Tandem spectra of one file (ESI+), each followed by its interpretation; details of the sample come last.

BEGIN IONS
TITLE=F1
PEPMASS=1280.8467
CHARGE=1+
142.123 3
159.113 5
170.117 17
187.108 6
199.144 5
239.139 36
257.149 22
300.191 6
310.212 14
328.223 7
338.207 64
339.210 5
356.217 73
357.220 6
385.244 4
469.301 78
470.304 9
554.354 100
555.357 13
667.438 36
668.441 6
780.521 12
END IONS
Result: Fragments with one fitting formula: 170.117 C9H16NO2+, 159.113 C7H15N2O2+. No formula scored well. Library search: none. RT 8.5 min.

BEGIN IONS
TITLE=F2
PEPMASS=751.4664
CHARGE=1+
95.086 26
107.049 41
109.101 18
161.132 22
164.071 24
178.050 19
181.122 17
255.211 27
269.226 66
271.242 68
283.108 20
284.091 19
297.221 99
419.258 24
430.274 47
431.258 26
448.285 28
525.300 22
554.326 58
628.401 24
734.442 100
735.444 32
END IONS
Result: Fragments with one fitting formula: 161.132 C12H17+, 109.101 C8H13+, 107.049 C7H7O+, 95.086 C7H11+. Candidate ion formulas, none certain: C47H63N2O6+ (score 0.16, explains 92%). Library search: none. RT 8.5 min.

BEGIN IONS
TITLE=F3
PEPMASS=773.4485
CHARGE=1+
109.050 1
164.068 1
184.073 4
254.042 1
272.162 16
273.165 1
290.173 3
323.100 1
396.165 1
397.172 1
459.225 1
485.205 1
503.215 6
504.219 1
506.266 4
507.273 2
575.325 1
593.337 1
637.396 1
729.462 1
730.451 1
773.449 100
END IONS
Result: Best ion formula, uncertain: C40H72KNaO8P+. Another ion of the same compound would help confirm this. RT 8.5 min.
Peak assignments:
- m/z 109.050 C3H9O4+
- m/z 184.073 C9H12O4+•
- m/z 459.225 C19H42KNaO6P+
- m/z 503.215 C20H42KNaO8P+
- m/z 593.337 C31H55KO6P+
- m/z 637.396 C32H64KNaO6P+
- m/z 729.462 C39H72KNaO6P+ (loss of CO2)
- m/z 773.449 precursor

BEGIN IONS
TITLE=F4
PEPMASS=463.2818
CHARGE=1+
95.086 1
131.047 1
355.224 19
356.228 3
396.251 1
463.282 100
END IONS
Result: Likely formula C28H40O4 ([M+Na]+, ion C28H40NaO4+). RT 8.5 min.
Peak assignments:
- m/z 131.047 C7H8NaO+
- m/z 355.224 C21H32NaO3+
- m/z 463.282 precursor
Structure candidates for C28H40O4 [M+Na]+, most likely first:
- 48% Jiangxienone, CC(C)C(C)C=CC(C)C1CCC2C(=CC(=O)OC3(C)CCC=CC3=O)C(=O)CCC21C
- 52% none of these

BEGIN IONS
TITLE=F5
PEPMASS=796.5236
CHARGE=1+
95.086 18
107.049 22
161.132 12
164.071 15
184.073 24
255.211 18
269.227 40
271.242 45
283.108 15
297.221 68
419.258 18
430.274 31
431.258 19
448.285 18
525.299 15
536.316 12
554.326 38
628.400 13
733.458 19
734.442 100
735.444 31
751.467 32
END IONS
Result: Precursor loses C2H7N to 751.467. Fragments with one fitting formula: 161.132 C12H17+, 107.049 C7H7O+, 95.086 C7H11+. No formula scored well. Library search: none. RT 8.5 min.

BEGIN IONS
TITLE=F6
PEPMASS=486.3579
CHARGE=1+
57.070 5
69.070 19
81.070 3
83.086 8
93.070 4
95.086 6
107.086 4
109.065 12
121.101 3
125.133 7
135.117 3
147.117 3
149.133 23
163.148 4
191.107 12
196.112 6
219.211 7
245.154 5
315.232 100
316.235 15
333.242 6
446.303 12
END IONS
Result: Best ion formula, uncertain: C30H48NO4+. Another ion of the same compound would help confirm this. RT 8.5 min.
Peak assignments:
- m/z 57.070 C4H9+
- m/z 69.070 C5H9+
- m/z 83.086 C6H11+
- m/z 95.086 C7H11+
- m/z 107.086 C8H11+
- m/z 109.065 C7H9O+
- m/z 125.133 C9H17+
- m/z 149.133 C11H17+
- m/z 191.107 C12H15O2+
- m/z 196.112 C14H14N+
- m/z 219.211 C16H27+
- m/z 245.154 C16H21O2+
- m/z 315.232 C21H31O2+
- m/z 333.242 C21H33O3+

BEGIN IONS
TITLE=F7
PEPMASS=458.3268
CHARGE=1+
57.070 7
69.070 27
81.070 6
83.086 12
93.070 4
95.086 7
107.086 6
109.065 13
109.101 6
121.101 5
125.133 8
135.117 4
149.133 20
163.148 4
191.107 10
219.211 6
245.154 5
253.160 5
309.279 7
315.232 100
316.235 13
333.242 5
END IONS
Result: [M+NH4]+ of C28H40O4; best candidate, uncertain: Jiangxienone, CC(C)C(C)C=CC(C)C1CCC2C(=CC(=O)OC3(C)CCC=CC3=O)C(=O)CCC21C. RT 8.5 min.
Peak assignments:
- m/z 57.070 C4H9+
- m/z 69.070 C5H9+
- m/z 81.070 C6H9+
- m/z 83.086 C6H11+
- m/z 93.070 C7H9+
- m/z 95.086 C7H11+
- m/z 107.086 C8H11+
- m/z 109.065 C7H9O+
- m/z 109.101 C8H13+
- m/z 121.101 C9H13+
- m/z 125.133 C9H17+
- m/z 135.117 C10H15+
- m/z 149.133 C11H17+
- m/z 163.148 C12H19+
- m/z 191.107 C12H15O2+
- m/z 219.211 C16H27+
- m/z 245.154 C16H21O2+
- m/z 253.160 C18H21O+
- m/z 309.279 C20H37O2+
- m/z 315.232 C21H31O2+
- m/z 333.242 C21H33O3+
Structure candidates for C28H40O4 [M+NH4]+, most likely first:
- 59% Jiangxienone, CC(C)C(C)C=CC(C)C1CCC2C(=CC(=O)OC3(C)CCC=CC3=O)C(=O)CCC21C
- 41% none of these

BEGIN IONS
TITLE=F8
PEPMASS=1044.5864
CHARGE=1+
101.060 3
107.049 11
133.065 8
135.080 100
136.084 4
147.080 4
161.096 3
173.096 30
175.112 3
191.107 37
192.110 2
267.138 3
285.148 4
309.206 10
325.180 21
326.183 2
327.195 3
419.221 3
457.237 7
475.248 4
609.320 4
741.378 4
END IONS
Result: Likely formula C63H78O12 ([M+NH4]+, ion C63H82NO12+). RT 8.6 min.
Peak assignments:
- m/z 107.049 C7H7O+
- m/z 133.065 C9H9O+
- m/z 135.080 C9H11O+
- m/z 147.080 C10H11O+
- m/z 173.096 C12H13O+
- m/z 191.107 C12H15O2+
- m/z 309.206 C18H29O4+
- m/z 325.180 C21H25O3+
- m/z 457.237 C30H33O4+
- m/z 609.320 C39H45O6+

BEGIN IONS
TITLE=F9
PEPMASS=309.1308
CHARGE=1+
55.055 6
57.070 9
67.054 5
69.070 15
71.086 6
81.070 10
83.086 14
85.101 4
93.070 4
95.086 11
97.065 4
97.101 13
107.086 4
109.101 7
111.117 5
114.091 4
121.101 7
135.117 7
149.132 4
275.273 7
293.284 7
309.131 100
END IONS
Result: Best ion formula, uncertain: C14H22NaO6+. A better scan would help confirm this. RT 8.6 min.
Peak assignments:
- m/z 55.055 C4H7+
- m/z 57.070 C4H9+
- m/z 67.054 C5H7+
- m/z 69.070 C5H9+
- m/z 71.086 C5H11+
- m/z 81.070 C6H9+
- m/z 83.086 C6H11+
- m/z 85.101 C6H13+
- m/z 93.070 C7H9+
- m/z 95.086 C7H11+
- m/z 97.065 C6H9O+
- m/z 97.101 C7H13+
- m/z 107.086 C8H11+
- m/z 109.101 C8H13+
- m/z 111.117 C8H15+
- m/z 121.101 C9H13+
- m/z 135.117 C10H15+
- m/z 149.132 C11H17+
- m/z 309.131 precursor

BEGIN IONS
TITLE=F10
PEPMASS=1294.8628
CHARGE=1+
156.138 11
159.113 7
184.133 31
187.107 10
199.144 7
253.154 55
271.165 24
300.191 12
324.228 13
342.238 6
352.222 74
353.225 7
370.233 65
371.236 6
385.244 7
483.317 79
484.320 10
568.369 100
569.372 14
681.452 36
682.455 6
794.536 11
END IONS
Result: Fragments with one fitting formula: 159.113 C7H15N2O2+, 156.138 C9H18NO+. No formula scored well. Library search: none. RT 8.6 min.

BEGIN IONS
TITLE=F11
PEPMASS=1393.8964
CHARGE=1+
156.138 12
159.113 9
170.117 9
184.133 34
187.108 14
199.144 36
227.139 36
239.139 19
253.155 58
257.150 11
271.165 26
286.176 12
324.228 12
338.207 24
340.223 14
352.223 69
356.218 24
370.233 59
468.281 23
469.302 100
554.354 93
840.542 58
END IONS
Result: Fragments with one fitting formula: 170.117 C9H16NO2+, 159.113 C7H15N2O2+, 156.138 C9H18NO+. No formula scored well. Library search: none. RT 8.6 min.

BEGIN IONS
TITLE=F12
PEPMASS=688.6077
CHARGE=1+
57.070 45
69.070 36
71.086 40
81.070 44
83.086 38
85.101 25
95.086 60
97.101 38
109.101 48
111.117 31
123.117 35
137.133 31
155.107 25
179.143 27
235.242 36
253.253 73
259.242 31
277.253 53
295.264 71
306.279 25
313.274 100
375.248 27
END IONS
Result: Candidate ion formulas, none certain: C40H82NO7+ (score 0.66, explains 96%). If C40H82NO7+: fragment formulas: 313.274 C19H37O3+, 306.279 C20H36NO+, 295.264 C19H35O2+, 277.253 C19H33O+, 259.242 C19H31+, 253.253 C17H33O+, 235.242 C17H31+, 179.143 C12H19O+, 155.107 C9H15O2+, 137.133 C10H17+, 123.117 C9H15+, 111.117 C8H15+, 109.101 C8H13+, 97.101 C7H13+, 95.086 C7H11+, 85.101 C6H13+, 83.086 C6H11+, 81.070 C6H9+, 71.086 C5H11+, 69.070 C5H9+, 57.070 C4H9+. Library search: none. RT 8.6 min.

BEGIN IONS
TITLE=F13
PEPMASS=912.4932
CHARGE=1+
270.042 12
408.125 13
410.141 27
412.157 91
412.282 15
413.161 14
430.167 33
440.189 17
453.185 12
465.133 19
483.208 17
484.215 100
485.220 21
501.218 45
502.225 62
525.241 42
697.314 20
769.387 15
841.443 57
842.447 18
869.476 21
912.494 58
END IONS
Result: No formula scored well. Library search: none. RT 8.7 min.

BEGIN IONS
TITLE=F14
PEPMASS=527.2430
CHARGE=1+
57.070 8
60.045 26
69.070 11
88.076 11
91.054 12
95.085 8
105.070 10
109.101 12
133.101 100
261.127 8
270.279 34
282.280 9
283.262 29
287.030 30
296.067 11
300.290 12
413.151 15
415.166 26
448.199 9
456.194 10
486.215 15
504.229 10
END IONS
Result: Fragments with one fitting formula: 133.101 C10H13+, 109.101 C8H13+, 105.070 C8H9+, 95.085 C7H11+, 91.054 C7H7+, 88.076 C4H10NO+, 69.070 C5H9+, 60.045 C2H6NO+, 57.070 C4H9+. No formula scored well. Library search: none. RT 8.7 min.

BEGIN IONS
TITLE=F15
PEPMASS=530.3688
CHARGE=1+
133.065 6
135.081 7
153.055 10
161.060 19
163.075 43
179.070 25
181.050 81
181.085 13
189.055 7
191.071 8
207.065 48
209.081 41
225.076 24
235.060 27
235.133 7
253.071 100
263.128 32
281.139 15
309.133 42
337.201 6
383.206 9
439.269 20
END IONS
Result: Likely formula C28H48O8 ([M+NH4]+, ion C28H52NO8+). RT 8.7 min.
Peak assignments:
- m/z 133.065 C9H9O+
- m/z 135.081 C9H11O+
- m/z 153.055 C8H9O3+
- m/z 161.060 C10H9O2+
- m/z 163.075 C10H11O2+
- m/z 179.070 C10H11O3+
- m/z 181.050 C9H9O4+
- m/z 181.085 C10H13O3+
- m/z 189.055 C11H9O3+
- m/z 191.071 C11H11O3+
- m/z 207.065 C11H11O4+
- m/z 209.081 C11H13O4+
- m/z 225.076 C11H13O5+
- m/z 235.060 C12H11O5+
- m/z 235.133 C14H19O3+
- m/z 253.071 C12H13O6+
- m/z 263.128 C15H19O4+
- m/z 281.139 C15H21O5+

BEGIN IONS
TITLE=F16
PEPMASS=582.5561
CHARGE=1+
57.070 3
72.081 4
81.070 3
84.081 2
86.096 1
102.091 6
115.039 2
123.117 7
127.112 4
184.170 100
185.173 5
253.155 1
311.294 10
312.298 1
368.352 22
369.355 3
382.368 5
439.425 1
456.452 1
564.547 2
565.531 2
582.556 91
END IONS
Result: Best ion formula, uncertain: C35H72N3O3+. A better scan would help confirm this. RT 8.7 min.
Peak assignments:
- m/z 102.091 C5H12NO+
- m/z 123.117 C9H15+
- m/z 127.112 C8H15O+
- m/z 184.170 C11H22NO+
- m/z 311.294 C20H39O2+
- m/z 368.352 C23H46NO2+
- m/z 382.368 C24H48NO2+
- m/z 582.556 precursor

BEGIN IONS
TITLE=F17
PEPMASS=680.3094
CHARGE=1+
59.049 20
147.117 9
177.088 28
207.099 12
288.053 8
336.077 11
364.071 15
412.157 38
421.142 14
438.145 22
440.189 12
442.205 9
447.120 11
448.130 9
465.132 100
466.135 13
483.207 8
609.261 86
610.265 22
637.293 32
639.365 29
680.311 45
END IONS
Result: Fragments with one fitting formula: 147.117 C11H15+, 59.049 C3H7O+. No formula scored well. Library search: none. RT 8.8 min.

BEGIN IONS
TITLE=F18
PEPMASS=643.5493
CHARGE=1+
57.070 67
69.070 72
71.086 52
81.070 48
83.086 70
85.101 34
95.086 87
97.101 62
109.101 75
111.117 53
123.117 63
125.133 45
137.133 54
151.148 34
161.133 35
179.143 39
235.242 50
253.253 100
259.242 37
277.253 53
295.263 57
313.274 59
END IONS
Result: Fragments with one fitting formula: 161.133 C12H17+, 151.148 C11H19+, 137.133 C10H17+, 125.133 C9H17+, 123.117 C9H15+, 111.117 C8H15+, 109.101 C8H13+, 97.101 C7H13+, 95.086 C7H11+, 85.101 C6H13+, 83.086 C6H11+, 81.070 C6H9+, 71.086 C5H11+, 69.070 C5H9+, 57.070 C4H9+. Candidate ion formulas, none certain: C38H75O7+ (score 0.45, explains 100%). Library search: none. RT 8.8 min.

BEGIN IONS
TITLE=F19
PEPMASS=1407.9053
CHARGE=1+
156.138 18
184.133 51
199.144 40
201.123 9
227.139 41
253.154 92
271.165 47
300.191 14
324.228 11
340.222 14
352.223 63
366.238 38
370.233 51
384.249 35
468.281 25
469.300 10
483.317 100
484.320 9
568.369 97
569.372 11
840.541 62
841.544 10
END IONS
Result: Fragments with one fitting formula: 156.138 C9H18NO+. No formula scored well. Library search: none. RT 8.8 min.

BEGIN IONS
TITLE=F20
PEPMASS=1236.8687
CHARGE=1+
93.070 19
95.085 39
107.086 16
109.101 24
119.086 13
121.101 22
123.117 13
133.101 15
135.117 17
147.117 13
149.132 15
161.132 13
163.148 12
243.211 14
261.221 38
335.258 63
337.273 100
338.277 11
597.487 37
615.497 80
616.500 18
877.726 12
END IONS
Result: Fragments with one fitting formula: 163.148 C12H19+, 161.132 C12H17+, 149.132 C11H17+, 147.117 C11H15+, 135.117 C10H15+, 133.101 C10H13+, 123.117 C9H15+, 121.101 C9H13+, 119.086 C9H11+, 109.101 C8H13+, 107.086 C8H11+, 95.085 C7H11+, 93.070 C7H9+. No formula scored well. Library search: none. RT 8.8 min.

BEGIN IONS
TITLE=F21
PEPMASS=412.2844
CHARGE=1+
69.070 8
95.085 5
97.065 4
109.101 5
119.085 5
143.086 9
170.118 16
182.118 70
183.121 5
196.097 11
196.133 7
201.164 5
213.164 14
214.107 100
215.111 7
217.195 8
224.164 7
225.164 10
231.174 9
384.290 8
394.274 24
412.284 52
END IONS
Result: The ion is C26H38NO3+. Class: Prenol lipids. RT 8.8 min.
Peak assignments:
- m/z 69.070 C5H9+
- m/z 95.085 C7H11+
- m/z 97.065 C6H9O+
- m/z 109.101 C8H13+
- m/z 119.085 C9H11+
- m/z 143.086 C11H11+
- m/z 170.118 C9H16NO2+
- m/z 182.118 C10H16NO2+
- m/z 196.097 C10H14NO3+
- m/z 196.133 C11H18NO2+
- m/z 201.164 C15H21+
- m/z 213.164 C16H21+
- m/z 217.195 C16H25+
- m/z 224.164 C13H22NO2+
- m/z 225.164 C17H21+
- m/z 231.174 C16H23O+
- m/z 384.290 C25H38NO2+ (loss of CO)
- m/z 394.274 C26H36NO2+ (loss of H2O)
- m/z 412.284 precursor

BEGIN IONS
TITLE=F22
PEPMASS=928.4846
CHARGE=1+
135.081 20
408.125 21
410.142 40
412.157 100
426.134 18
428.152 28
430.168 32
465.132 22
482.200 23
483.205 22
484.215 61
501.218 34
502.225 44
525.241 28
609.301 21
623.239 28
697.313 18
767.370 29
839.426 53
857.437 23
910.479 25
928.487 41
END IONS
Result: Best ion formula, uncertain: C44H75NNaO18+. Another ion of the same compound would help confirm this. RT 8.8 min.
Peak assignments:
- m/z 135.081 C9H11O+
- m/z 410.142 C17H25NNaO9+
- m/z 412.157 C17H27NNaO9+
- m/z 426.134 C26H20NO5+
- m/z 428.152 C17H27NNaO10+
- m/z 430.168 C17H29NNaO10+
- m/z 482.200 C21H33NNaO10+
- m/z 483.205 C18H36NaO13+
- m/z 484.215 C21H35NNaO10+
- m/z 502.225 C21H37NNaO11+
- m/z 525.241 C22H39NO13+•
- m/z 609.301 C27H47NO14+•
- m/z 623.239 C24H42NNaO16+•
- m/z 839.426 C40H66NNaO16+•
- m/z 857.437 C40H68NNaO17+•
- m/z 910.479 C44H73NNaO17+ (loss of H2O)
- m/z 928.487 precursor

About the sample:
Organism listed for the study: Alternaria
MS platform: Q Exactive
Study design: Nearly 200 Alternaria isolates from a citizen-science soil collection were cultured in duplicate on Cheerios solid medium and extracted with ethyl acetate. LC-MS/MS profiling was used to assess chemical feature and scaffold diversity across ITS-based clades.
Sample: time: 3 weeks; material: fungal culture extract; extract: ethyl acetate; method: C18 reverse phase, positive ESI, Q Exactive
Project: Chemical and Genetic Fungal Diversity
Repository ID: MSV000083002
